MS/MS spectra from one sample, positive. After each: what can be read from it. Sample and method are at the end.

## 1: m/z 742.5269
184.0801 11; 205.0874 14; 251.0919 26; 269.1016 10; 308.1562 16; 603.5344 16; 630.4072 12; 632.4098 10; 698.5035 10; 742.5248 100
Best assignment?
No formula scored well. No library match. Elutes at 11.1 min.

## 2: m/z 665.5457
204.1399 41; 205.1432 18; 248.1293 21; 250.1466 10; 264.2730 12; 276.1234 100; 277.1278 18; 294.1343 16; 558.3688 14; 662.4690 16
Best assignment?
No formula scored well. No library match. Elutes at 11.6 min.

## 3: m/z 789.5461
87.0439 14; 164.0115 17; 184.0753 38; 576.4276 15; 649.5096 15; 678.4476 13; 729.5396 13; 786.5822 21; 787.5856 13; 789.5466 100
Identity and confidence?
By mass alone: 87.0439 C4H7O2+. No formula scored well. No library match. Elutes at 12.1 min.

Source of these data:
Source given for the study: Homo sapiens
Mass spectrometer: maXis
Preparation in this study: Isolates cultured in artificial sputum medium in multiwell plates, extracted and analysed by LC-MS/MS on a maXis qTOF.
Material: culture
Medium: artificial sputum medium
Study: CF Strains ASM Media
